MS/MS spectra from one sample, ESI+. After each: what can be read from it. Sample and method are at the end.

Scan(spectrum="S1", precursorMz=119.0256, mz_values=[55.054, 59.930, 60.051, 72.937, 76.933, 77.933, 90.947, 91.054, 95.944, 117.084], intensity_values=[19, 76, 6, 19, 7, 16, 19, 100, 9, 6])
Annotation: Likely inorganic or metal-containing ion. Observed at 407 s.

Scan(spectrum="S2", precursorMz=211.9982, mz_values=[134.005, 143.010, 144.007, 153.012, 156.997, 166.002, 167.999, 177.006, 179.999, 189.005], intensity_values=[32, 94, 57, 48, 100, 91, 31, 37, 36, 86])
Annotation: Best ion formula, uncertain: C6H7NNaO4S+. This ion alone may not settle the call. Some main peaks are unassigned, so the spectrum may be mixed. Observed at 170 s.

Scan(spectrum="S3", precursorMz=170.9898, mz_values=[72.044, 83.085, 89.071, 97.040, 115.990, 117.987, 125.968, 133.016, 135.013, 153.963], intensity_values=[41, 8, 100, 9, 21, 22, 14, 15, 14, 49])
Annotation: Best ion formula, uncertain: C4H7Cl2N2O+. What was isolated is the M+2 isotope of that ion. Observed at 171 s.

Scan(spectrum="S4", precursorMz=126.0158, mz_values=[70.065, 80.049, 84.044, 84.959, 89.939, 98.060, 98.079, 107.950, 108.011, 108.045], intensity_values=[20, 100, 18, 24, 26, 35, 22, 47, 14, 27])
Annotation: Best ion formula, uncertain: C3H5NNaO3+. This ion alone may not settle the call. Observed at 124 s.

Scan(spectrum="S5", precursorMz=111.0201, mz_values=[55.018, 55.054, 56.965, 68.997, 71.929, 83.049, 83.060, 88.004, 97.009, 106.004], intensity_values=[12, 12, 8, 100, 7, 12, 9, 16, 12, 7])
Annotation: Small ions: 55.018 C3H3O+. Observed at 399 s.

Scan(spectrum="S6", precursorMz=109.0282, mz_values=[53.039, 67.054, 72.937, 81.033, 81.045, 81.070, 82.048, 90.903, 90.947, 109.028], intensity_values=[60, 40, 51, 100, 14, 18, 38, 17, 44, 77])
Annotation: Ion formula C6H5O2+; adduct and structure open. Observed at 129 s.

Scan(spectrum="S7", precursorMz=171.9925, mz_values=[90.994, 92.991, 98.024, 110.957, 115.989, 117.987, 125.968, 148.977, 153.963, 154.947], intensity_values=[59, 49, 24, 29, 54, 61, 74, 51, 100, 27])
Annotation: Small ions: 98.024 C4H4NO2+. Observed at 167 s.

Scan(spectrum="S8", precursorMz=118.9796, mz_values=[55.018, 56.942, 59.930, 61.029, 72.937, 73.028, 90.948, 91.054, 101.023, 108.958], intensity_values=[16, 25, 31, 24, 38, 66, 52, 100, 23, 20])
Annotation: Neutral losses: C2H4 to 90.948, C2H6O to 72.937. Small ions: 55.018 C3H3O+. Observed at 136 s.

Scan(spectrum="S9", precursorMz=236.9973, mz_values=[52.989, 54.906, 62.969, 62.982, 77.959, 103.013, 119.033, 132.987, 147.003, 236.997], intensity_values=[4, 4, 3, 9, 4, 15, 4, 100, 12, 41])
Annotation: Likely inorganic or metal-containing ion. Observed at 170 s.

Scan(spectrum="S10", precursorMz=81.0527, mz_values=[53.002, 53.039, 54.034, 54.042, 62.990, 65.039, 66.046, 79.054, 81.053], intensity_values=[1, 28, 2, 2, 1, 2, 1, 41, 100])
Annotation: No confident match or formula. Observed at 139 s.

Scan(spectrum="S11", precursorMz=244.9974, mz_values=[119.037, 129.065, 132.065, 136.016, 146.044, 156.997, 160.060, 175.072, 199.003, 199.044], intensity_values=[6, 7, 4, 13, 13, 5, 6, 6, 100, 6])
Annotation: Unknown. Observed at 342 s.

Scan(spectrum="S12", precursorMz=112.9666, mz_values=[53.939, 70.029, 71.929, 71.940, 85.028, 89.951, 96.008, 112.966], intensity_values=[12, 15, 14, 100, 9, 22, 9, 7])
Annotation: No confident match or formula. Observed at 399 s.

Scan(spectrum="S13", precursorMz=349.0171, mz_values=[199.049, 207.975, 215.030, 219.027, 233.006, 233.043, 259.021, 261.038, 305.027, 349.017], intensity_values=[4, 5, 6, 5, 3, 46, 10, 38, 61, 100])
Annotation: Formula candidates: C9H10N4O9P+ 0.19. Neutral losses: CO2 to 305.027. Observed at 116 s.

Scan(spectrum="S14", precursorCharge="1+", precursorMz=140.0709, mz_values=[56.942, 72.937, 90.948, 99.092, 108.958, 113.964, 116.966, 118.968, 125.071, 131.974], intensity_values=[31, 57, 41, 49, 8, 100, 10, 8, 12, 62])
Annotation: Likely inorganic or metal-containing ion. Observed at 164 s.

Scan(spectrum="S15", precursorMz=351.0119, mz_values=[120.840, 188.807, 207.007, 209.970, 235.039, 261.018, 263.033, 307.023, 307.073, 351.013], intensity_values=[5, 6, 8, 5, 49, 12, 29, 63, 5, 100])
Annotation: Formula candidates: C10H11N2O10S+ 0.26. Neutral losses: CO2 to 307.023. Observed at 117 s.

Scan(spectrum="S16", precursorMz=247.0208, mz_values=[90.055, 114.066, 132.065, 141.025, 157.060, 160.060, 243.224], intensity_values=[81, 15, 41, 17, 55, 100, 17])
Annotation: Small ions: 114.066 C4H8N3O+, 90.055 C3H8NO2+. Observed at 122 s.

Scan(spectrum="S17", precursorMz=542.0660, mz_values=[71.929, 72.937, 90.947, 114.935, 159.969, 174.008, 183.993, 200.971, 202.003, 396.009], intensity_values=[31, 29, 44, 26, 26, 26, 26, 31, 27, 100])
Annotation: Likely inorganic or metal-containing ion. Observed at 117 s.

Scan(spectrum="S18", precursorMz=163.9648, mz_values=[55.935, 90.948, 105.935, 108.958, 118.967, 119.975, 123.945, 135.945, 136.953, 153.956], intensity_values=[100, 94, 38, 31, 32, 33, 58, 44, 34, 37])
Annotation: Likely inorganic or metal-containing ion. Observed at 257 s.

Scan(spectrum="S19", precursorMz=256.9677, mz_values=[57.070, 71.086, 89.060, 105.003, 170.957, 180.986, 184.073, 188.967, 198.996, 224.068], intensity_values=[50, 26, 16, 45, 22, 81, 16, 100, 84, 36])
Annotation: Unassigned. Observed at 136 s.

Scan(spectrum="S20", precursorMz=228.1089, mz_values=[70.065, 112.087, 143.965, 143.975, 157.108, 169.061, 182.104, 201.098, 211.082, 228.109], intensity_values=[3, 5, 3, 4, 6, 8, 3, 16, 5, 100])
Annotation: Best ion formula, uncertain: C8H14N5O3+. Observed at 236 s.
Peak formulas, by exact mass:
- m/z 70.065 C4H8N+ (C4H6N4O3 lost)
- m/z 112.087 C5H10N3+ (C3H4N2O3 lost)
- m/z 157.108 C6H13N4O+ (C2HNO2 lost)
- m/z 169.061 C7H9N2O3+ (CH5N3 lost)
- m/z 182.104 C7H12N5O+ (CH2O2 lost)
- m/z 201.098 C7H13N4O3+ (HCN lost)
- m/z 211.082 C8H11N4O3+ (NH3 lost)
- m/z 228.109 C8H14N5O3+ precursor

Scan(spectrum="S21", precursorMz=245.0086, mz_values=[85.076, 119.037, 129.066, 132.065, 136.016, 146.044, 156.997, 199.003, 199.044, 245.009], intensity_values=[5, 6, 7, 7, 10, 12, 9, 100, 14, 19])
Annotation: Formula candidates: C6H11Cl2N2O4+ 0.17. Neutral losses: CH2O2 to 199.003. Observed at 340 s.

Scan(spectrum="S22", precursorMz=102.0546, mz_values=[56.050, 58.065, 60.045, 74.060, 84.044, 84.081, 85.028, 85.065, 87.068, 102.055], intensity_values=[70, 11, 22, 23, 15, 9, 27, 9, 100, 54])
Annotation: Ion formula C4H8NO2+; adduct and structure open. May be an in-source fragment. Observed at 118 s.
Peak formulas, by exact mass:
- m/z 56.050 C3H6N+ (CH2O2 lost)
- m/z 58.065 C3H8N+ (CO2 lost)
- m/z 60.045 C2H6NO+ (C2H2O lost)
- m/z 74.060 C3H8NO+ (CO lost)
- m/z 84.044 C4H6NO+ (H2O lost)
- m/z 85.028 C4H5O2+ (NH3 lost)
- m/z 102.055 C4H8NO2+ precursor

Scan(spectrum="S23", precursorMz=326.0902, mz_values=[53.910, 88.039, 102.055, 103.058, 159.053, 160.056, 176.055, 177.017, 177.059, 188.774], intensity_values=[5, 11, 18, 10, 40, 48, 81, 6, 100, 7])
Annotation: Best ion formula, uncertain: C10H17N2O10+. What was isolated is the M+1 isotope of that ion. Observed at 104 s.

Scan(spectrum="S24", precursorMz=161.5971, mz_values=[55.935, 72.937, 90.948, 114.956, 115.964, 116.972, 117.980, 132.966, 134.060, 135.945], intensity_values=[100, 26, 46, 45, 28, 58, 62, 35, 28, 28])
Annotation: Likely inorganic or metal-containing ion. Observed at 400 s.

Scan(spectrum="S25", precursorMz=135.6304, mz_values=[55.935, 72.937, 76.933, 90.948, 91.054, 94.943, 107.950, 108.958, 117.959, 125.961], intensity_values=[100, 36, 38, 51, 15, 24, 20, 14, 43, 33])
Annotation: Likely inorganic or metal-containing ion. Observed at 398 s.

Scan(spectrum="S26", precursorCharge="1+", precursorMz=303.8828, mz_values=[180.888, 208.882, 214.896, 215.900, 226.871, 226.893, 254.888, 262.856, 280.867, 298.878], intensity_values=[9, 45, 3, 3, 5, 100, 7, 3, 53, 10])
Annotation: Likely inorganic or metal-containing ion. Observed at 204 s.

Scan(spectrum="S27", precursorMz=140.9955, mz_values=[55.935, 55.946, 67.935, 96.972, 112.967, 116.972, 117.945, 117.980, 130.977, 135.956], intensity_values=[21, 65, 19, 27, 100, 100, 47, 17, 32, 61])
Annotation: Likely inorganic or metal-containing ion. Observed at 258 s.

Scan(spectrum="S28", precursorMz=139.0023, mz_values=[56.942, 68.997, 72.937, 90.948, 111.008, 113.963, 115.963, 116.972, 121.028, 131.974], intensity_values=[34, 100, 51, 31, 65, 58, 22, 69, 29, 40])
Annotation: Ion formula C6H3O4+; adduct and structure open. Some main peaks are unassigned, so the spectrum may be mixed. Observed at 398 s.

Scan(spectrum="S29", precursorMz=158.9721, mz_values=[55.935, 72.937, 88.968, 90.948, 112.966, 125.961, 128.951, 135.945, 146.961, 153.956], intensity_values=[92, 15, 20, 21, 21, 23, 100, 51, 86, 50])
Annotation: Likely inorganic or metal-containing ion. Observed at 336 s.

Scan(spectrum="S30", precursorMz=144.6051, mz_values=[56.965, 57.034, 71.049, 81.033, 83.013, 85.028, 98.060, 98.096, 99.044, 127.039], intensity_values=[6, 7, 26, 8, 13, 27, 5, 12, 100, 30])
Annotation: No confident match or formula. Observed at 171 s.

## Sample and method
Organism or sample type: Homo sapiens
Method: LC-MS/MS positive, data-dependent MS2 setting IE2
Material: plasma
Study: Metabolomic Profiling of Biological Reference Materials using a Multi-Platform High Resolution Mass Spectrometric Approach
